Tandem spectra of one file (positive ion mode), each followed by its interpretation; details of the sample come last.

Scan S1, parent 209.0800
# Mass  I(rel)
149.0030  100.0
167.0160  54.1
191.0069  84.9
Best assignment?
Composition C11H13O4+; not identified further. This scan alone may not settle the call. Some main peaks are unassigned, so the spectrum may be mixed. Retention 1523 s.

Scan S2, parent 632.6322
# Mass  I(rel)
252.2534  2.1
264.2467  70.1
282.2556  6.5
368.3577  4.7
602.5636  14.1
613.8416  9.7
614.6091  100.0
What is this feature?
Composition C42H82NO2+; not identified further. This scan alone may not settle the call. Some main peaks are unassigned, so the spectrum may be mixed. Retention 1525 s.

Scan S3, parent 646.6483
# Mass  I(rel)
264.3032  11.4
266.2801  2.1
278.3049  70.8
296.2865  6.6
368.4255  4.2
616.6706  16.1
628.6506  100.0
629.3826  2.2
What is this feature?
Composition C43H84NO2+; not identified further. This scan alone may not settle the call. Some main peaks are unassigned, so the spectrum may be mixed. Retention 1527 s.

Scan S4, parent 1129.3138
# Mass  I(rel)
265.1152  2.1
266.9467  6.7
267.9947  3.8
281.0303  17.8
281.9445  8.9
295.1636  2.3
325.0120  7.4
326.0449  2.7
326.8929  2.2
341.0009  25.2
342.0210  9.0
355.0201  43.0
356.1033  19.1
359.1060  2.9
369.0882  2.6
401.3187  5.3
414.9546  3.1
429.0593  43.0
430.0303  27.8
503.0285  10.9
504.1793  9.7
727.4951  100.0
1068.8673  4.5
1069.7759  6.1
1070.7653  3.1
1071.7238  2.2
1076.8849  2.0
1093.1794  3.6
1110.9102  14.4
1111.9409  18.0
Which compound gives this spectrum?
Likely siloxane background ion. This scan alone may not settle the call. Retention 1531 s.

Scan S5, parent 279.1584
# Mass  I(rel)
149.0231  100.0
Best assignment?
Likely formula C16H22O4 ([M+H]+, ion C16H23O4+). Class: Benzene and substituted derivatives. Retention 1532 s.
Fragment ions: 149.0231 C8H5O3+
Structure candidates for C16H22O4 [M+H]+, most likely first: 27% Dibutyl phthalate, CCCCOC(=O)c1ccccc1C(=O)OCCCC; 8% Diisobutyl phthalate, CC(C)COC(=O)c1ccccc1C(=O)OCC(C)C; 7% Octyl hydrogen phthalate, CCCCCCCCOC(=O)c1ccccc1C(=O)O; 58% something else

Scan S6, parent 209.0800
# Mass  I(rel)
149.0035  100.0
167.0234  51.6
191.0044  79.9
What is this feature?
Composition C11H13O4+; not identified further. This scan alone may not settle the call. Some main peaks are unassigned, so the spectrum may be mixed. Retention 1534 s.

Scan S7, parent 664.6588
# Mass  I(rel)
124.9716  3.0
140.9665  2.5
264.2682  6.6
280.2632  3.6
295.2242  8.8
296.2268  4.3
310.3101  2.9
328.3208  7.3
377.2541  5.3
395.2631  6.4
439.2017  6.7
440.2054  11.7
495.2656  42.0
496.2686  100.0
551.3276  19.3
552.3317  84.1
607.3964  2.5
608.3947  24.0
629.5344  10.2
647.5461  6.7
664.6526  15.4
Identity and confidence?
Tentative composition C43H86NO3+. Some main peaks are unassigned, so the spectrum may be mixed. Retention 1536 s.

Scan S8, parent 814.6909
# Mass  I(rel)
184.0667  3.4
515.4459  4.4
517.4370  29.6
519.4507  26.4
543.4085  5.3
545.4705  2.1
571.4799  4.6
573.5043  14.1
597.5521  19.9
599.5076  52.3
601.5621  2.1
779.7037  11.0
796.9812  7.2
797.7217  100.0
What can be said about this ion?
Tentative composition C51H92NO6+. Retention 1541 s.

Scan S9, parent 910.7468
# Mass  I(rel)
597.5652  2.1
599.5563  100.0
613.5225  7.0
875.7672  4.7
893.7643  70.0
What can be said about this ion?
Tentative composition C57H100NO7+. Retention 1544 s.
Fragment ions: 599.5563 C44H71+

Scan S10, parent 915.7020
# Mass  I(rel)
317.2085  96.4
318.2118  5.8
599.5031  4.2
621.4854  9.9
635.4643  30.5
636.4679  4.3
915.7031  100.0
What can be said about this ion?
Tentative composition C57H96NaO7+. Retention 1545 s.
Fragment ions: 317.2085 C18H30NaO3+; 599.5031 C39H67O4+; 915.7031 precursor

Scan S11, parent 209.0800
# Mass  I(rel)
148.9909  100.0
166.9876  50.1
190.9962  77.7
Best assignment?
Tentative composition C11H13O4+. This scan alone may not settle the call. Some main peaks are unassigned, so the spectrum may be mixed. Retention 1554 s.

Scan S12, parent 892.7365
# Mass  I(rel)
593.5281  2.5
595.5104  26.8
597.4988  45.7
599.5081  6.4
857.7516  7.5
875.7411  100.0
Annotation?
Tentative composition C57H98NO6+. This scan alone may not settle the call. Retention 1555 s.

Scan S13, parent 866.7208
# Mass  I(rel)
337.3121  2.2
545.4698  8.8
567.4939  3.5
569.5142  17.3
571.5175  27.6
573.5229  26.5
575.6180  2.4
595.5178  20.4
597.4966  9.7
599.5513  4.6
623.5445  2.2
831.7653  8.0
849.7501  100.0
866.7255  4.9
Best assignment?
Tentative composition C55H96NO6+. Some main peaks are unassigned, so the spectrum may be mixed. Retention 1556 s.

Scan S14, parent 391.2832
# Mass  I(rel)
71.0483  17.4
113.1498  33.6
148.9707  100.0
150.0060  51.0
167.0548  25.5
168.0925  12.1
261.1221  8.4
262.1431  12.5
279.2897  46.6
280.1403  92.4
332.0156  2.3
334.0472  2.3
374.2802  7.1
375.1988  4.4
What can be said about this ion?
Composition C24H39O4+; not identified further. This scan alone may not settle the call. Some main peaks are unassigned, so the spectrum may be mixed. Retention 1557 s.

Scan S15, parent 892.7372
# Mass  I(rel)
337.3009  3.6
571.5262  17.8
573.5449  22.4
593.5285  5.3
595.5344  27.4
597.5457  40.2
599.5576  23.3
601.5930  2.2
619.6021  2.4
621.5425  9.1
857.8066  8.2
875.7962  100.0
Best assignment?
Composition C57H98NO6+; not identified further. This scan alone may not settle the call. Retention 1564 s.

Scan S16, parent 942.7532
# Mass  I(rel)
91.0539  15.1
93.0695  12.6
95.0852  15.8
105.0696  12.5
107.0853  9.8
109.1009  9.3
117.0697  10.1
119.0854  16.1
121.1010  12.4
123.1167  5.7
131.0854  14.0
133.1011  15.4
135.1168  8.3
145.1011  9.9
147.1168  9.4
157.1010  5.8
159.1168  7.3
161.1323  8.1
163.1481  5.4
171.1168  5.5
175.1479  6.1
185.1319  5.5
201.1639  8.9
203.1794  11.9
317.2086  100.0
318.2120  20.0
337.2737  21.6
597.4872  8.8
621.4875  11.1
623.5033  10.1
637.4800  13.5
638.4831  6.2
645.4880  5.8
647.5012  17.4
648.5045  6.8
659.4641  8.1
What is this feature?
Composition C61H100NO6+; not identified further. Class: Glycerolipids. Retention 1565 s.
Fragment ions: 91.0539 C7H7+; 93.0695 C7H9+; 95.0852 C7H11+; 105.0696 C8H9+; 107.0853 C8H11+; 109.1009 C8H13+; 117.0697 C9H9+; 119.0854 C9H11+; 121.1010 C9H13+; 123.1167 C9H15+; 131.0854 C10H11+; 133.1011 C10H13+; 135.1168 C10H15+; 145.1011 C11H13+; 147.1168 C11H15+; 157.1010 C12H13+; 159.1168 C12H15+; 161.1323 C12H17+; 163.1481 C12H19+; 171.1168 C13H15+; 175.1479 C13H19+; 185.1319 C14H17+; 201.1639 C15H21+; 203.1794 C15H23+; 337.2737 C21H37O3+; 597.4872 C39H65O4+; 621.4875 C41H65O4+; 623.5033 C41H67O4+; 637.4800 C41H65O5+; 645.4880 C43H65O4+; 647.5012 C43H67O4+; 659.4641 C43H63O5+

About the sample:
Organism or sample type: Homo sapiens
Acquired on: LTQ Velos ETD
Material: blood plasma
Clinical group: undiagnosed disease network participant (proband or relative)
Method: LC-MS/MS lipidomics, positive mode
Title: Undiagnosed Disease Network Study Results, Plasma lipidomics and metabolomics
